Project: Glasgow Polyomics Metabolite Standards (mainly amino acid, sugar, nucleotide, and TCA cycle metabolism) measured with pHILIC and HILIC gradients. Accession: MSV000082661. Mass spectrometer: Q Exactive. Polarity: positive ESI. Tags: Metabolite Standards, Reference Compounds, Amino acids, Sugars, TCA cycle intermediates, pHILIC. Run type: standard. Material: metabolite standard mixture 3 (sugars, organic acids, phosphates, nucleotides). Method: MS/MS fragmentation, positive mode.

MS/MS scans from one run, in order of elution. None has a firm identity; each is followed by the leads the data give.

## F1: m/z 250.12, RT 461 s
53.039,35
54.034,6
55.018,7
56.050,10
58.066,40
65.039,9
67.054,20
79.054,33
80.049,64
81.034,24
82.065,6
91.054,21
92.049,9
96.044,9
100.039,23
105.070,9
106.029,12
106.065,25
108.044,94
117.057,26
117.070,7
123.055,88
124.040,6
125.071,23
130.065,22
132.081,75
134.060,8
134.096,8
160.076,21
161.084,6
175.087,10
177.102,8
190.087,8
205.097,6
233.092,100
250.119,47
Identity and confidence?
Small ions: 134.096 C9H12N+, 132.081 C9H10N+, 130.065 C9H8N+, 125.071 C6H9N2O+, 124.040 C6H6NO2+, 123.055 C6H7N2O+, 117.070 C9H9+, 108.044 C6H6NO+, 106.065 C7H8N+, 105.070 C8H9+, 100.039 C4H6NO2+, 96.044 C5H6NO+, 92.049 C6H6N+, 91.054 C7H7+, 82.065 C5H8N+, 81.034 C5H5O+, 80.049 C5H6N+, 79.054 C6H7+, 67.054 C5H7+, 65.039 C5H5+, 58.066 C3H8N+, 56.050 C3H6N+, 55.018 C3H3O+, 54.034 C3H4N+, 53.039 C4H5+. Commonly read as 130.065 (indole methylene), 91.054 (benzyl or tropylium), though other structures fit. No confident formula. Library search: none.

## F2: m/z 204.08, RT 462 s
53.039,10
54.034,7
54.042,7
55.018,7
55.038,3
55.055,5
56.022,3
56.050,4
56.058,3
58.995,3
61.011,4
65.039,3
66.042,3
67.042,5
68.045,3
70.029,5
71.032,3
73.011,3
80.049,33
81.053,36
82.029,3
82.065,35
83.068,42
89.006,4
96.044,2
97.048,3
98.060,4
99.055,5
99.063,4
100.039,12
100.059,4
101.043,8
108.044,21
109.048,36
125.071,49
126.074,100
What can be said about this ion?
Small ions: 125.071 C6H9N2O+, 100.039 C4H6NO2+, 99.055 C4H7N2O+, 82.065 C5H8N+, 80.049 C5H6N+, 70.029 C3H4NO+, 55.055 C4H7+, 55.018 C3H3O+, 54.034 C3H4N+, 53.039 C4H5+. No confident formula. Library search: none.

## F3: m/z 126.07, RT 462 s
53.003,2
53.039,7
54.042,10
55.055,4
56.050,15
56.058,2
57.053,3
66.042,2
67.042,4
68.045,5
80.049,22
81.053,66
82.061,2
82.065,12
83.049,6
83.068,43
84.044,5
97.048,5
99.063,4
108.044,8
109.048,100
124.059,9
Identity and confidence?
No confident formula. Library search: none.

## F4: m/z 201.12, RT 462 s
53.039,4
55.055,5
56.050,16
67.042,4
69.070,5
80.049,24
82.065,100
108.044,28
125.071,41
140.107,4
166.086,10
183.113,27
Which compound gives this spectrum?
No confident formula. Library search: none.

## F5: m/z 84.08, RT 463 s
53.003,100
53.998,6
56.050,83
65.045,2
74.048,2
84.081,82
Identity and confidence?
Small ions: 56.050 C3H6N+. No confident formula. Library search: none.

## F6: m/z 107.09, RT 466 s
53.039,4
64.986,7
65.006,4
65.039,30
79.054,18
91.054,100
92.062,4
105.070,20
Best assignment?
No confident formula. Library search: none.

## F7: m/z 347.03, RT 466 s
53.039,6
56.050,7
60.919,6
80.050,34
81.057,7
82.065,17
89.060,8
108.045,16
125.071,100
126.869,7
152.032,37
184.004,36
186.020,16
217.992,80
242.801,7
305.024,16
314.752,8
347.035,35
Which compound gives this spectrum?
Small ions: 125.071 C6H9N2O+, 108.045 C6H6NO+, 89.060 C4H9O2+, 82.065 C5H8N+, 80.050 C5H6N+, 56.050 C3H6N+, 53.039 C4H5+. No confident formula. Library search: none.

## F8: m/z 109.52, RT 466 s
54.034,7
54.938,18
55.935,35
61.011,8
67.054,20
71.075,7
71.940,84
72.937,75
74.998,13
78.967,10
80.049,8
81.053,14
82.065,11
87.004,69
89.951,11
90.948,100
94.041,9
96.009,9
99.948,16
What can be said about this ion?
Likely inorganic or metal-containing ion. Estimated probability 0.80.

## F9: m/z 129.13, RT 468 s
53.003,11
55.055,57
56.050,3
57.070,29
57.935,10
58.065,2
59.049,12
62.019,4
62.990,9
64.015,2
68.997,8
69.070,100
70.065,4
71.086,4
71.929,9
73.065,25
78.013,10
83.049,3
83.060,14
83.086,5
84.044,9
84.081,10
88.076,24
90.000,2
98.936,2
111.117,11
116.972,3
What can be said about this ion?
No confident formula. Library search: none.

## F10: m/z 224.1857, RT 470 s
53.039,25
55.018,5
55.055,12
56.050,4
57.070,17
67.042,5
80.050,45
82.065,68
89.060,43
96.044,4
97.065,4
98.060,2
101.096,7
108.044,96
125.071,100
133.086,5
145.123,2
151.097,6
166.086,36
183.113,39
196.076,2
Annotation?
Small ions: 151.097 C6H15O4+. No confident formula. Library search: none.

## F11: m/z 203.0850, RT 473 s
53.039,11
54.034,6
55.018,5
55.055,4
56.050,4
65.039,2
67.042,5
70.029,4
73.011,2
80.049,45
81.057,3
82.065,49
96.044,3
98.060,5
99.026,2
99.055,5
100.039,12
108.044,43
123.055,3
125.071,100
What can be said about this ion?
Small ions: 125.071 C6H9N2O+, 100.039 C4H6NO2+, 99.055 C4H7N2O+, 98.060 C5H8NO+, 82.065 C5H8N+, 80.049 C5H6N+, 54.034 C3H4N+, 53.039 C4H5+. No confident formula. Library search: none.

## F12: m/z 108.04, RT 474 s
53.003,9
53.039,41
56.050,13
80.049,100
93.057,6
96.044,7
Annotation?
No confident formula. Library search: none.

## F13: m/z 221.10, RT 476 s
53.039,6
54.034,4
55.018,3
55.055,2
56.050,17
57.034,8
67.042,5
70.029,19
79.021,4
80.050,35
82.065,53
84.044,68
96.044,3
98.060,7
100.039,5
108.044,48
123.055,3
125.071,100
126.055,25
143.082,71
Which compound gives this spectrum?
Small ions: 143.082 C6H11N2O2+, 126.055 C6H8NO2+, 125.071 C6H9N2O+, 108.044 C6H6NO+, 98.060 C5H8NO+, 84.044 C4H6NO+, 82.065 C5H8N+, 80.050 C5H6N+, 70.029 C3H4NO+, 57.034 C3H5O+, 56.050 C3H6N+, 53.039 C4H5+. Commonly read as 84.044 (glutamate or glutamine fragment), though other structures fit. No confident formula. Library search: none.

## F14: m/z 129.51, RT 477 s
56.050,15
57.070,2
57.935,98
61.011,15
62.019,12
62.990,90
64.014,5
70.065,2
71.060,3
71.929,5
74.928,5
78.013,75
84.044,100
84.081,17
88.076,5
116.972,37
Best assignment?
No confident formula. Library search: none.

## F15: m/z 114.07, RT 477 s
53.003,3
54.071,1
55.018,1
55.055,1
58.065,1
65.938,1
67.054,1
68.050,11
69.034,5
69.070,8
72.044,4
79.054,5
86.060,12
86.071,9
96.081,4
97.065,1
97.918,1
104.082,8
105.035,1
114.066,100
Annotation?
No confident formula. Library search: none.

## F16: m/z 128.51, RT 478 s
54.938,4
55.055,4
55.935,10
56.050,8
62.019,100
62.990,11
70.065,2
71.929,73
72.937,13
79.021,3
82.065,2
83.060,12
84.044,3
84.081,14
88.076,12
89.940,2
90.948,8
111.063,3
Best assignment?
No confident formula. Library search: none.
